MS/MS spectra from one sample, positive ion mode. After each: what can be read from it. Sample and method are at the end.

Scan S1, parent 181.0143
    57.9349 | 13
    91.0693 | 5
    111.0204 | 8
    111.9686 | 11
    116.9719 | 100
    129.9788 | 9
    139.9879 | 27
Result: Reads as inorganic or metal-containing ion. Estimated probability 0.80. Elutes at 495 s.

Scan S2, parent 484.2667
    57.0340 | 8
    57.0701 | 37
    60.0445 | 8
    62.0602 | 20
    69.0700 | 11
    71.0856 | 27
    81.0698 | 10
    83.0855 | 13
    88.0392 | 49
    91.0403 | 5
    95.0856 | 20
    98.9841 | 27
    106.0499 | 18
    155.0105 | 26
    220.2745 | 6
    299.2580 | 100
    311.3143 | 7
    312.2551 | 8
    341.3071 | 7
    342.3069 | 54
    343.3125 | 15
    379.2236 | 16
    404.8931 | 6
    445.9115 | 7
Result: Tentatively the lipid LPS 15:0 (C21H42NO9P, [M+H]+). Estimated probability 0.64. Elutes at 495 s.
Peak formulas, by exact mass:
- 57.0340 C3H5O+
- 57.0701 C4H9+
- 60.0445 C2H6NO+
- 62.0602 C2H8NO+
- 69.0700 C5H9+
- 71.0856 C5H11+
- 81.0698 C6H9+
- 83.0855 C6H11+
- 88.0392 C3H6NO2+
- 95.0856 C7H11+
- 98.9841 H4O4P+
- 106.0499 C3H8NO3+
- 155.0105 C3H8O5P+
- 299.2580 C18H35O3+
- 379.2236 C18H36O6P+

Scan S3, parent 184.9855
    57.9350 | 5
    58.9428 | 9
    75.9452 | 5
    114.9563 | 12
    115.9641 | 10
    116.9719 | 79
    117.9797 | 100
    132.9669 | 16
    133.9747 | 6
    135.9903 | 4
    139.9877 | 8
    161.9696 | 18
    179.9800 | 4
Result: Reads as inorganic or metal-containing ion. Estimated probability 0.80. Elutes at 496 s.

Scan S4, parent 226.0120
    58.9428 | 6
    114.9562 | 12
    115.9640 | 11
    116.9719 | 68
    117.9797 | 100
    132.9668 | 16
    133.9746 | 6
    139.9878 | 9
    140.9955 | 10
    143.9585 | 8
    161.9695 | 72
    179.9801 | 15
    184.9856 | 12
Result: Reads as inorganic or metal-containing ion. Estimated probability 0.80. Elutes at 496 s.

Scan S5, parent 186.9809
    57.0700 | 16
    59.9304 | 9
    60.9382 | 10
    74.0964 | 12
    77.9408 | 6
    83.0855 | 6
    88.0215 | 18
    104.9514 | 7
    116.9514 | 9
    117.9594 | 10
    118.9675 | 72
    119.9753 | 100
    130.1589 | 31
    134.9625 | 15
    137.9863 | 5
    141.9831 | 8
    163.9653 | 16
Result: Reads as inorganic or metal-containing ion. Estimated probability 0.80. Elutes at 497 s.

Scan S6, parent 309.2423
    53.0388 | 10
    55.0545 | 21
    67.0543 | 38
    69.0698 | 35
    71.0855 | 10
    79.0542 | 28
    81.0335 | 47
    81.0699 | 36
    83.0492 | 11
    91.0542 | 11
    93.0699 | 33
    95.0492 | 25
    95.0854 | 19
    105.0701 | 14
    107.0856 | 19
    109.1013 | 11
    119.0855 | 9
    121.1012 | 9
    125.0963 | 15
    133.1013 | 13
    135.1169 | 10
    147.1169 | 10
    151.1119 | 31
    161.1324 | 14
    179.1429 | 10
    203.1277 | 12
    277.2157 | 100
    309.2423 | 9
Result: Tentatively the lipid FA 18:3;O methyl ester (C19H32O3, [M+H]+). Estimated probability 0.63. Elutes at 499 s.
Peak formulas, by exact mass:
- 53.0388 C4H5+
- 55.0545 C4H7+
- 67.0543 C5H7+
- 69.0698 C5H9+
- 71.0855 C5H11+
- 79.0542 C6H7+
- 81.0335 C5H5O+
- 81.0699 C6H9+
- 83.0492 C5H7O+
- 91.0542 C7H7+
- 93.0699 C7H9+
- 95.0492 C6H7O+
- 95.0854 C7H11+
- 105.0701 C8H9+
- 107.0856 C8H11+
- 109.1013 C8H13+
- 119.0855 C9H11+
- 121.1012 C9H13+
- 125.0963 C8H13O+
- 133.1013 C10H13+
- 135.1169 C10H15+
- 147.1169 C11H15+
- 151.1119 C10H15O+
- 161.1324 C12H17+
- 179.1429 C12H19O+
- 277.2157 C18H29O2+ (loss of CH4O)
- 309.2423 C19H33O3+ (precursor)

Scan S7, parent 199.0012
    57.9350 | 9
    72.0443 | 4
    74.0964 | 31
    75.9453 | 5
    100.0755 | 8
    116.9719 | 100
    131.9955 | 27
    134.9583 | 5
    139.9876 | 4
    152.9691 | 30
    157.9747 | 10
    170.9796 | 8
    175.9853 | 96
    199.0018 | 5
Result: Reads as inorganic or metal-containing ion. Estimated probability 0.80. Elutes at 499 s.

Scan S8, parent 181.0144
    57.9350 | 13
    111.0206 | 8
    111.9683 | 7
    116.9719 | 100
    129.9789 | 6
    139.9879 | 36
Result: Reads as inorganic or metal-containing ion. Estimated probability 0.80. Elutes at 499 s.

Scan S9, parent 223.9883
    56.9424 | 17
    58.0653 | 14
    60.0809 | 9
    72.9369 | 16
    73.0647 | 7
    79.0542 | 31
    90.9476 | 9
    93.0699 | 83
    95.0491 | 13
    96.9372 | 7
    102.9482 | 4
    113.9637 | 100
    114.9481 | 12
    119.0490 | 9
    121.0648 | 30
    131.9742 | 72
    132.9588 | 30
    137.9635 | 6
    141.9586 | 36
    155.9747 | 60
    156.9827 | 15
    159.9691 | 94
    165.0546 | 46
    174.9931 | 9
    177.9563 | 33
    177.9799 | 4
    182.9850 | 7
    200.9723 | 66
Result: Reads as inorganic or metal-containing ion. Estimated probability 0.80. Elutes at 499 s.

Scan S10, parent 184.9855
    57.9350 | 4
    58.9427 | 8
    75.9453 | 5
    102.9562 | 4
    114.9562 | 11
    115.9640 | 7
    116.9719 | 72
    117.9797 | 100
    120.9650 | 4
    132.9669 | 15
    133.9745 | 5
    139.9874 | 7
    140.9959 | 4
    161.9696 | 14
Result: Reads as inorganic or metal-containing ion. Estimated probability 0.80. Elutes at 500 s.

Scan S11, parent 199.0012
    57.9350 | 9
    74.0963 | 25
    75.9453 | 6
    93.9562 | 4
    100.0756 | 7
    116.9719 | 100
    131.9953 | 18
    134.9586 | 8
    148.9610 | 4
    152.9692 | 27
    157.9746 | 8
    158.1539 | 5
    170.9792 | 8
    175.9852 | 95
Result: Reads as inorganic or metal-containing ion. Estimated probability 0.80. Elutes at 503 s.

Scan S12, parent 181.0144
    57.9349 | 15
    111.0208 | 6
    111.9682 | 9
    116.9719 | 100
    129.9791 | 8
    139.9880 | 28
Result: Reads as inorganic or metal-containing ion. Estimated probability 0.80. Elutes at 503 s.

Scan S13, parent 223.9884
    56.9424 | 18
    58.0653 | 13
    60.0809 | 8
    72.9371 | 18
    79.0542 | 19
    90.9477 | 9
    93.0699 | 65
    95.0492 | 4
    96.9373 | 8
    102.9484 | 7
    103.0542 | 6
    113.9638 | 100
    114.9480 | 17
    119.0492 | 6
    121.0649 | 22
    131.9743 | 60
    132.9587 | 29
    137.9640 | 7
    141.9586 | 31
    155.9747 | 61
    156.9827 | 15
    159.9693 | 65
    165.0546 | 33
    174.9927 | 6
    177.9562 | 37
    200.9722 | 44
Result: Reads as inorganic or metal-containing ion. Estimated probability 0.80. Elutes at 503 s.

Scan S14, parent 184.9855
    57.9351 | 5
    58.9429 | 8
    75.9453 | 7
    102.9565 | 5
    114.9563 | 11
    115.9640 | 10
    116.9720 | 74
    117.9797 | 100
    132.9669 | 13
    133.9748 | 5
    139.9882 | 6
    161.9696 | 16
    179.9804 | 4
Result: Reads as inorganic or metal-containing ion. Estimated probability 0.80. Elutes at 503 s.

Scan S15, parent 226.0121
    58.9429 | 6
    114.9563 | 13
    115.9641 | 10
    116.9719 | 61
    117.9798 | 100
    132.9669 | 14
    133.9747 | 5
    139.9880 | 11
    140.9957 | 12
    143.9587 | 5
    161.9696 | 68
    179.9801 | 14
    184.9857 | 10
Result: Reads as inorganic or metal-containing ion. Estimated probability 0.80. Elutes at 504 s.

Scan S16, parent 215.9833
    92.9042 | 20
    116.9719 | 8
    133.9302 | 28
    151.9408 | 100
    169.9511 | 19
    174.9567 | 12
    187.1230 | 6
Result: Reads as inorganic or metal-containing ion. Estimated probability 0.80. Elutes at 504 s.

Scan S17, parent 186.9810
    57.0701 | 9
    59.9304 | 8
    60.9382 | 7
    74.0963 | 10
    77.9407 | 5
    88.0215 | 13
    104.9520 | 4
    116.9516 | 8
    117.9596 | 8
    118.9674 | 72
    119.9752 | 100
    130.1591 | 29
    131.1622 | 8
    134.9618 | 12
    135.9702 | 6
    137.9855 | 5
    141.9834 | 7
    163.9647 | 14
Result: Reads as inorganic or metal-containing ion. Estimated probability 0.80. Elutes at 505 s.

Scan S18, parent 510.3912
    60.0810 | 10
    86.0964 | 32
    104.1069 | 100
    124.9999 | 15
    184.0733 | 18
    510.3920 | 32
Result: Ion C26H57NO6P+, likely [M+H]+ of C26H56NO6P; structure open. Likely class: Glycerophospholipids. Estimated probability 0.91. Elutes at 506 s.
Peak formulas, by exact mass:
- 60.0810 C3H10N+
- 86.0964 C5H12N+
- 104.1069 C5H14NO+
- 124.9999 C2H6O4P+
- 184.0733 C5H15NO4P+
- 510.3920 C26H57NO6P+ (precursor)

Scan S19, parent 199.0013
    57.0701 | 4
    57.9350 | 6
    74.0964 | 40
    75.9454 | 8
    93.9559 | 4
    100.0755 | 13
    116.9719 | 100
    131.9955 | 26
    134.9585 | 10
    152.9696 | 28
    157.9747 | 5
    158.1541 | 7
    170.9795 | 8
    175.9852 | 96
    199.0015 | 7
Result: Reads as inorganic or metal-containing ion. Estimated probability 0.80. Elutes at 507 s.

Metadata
Organism: Mus musculus
Mass spectrometer: Q Exactive
Run details: extract: 70% methanol; material: cecum
Data set: BAAT knockout mouse metabolome
MassIVE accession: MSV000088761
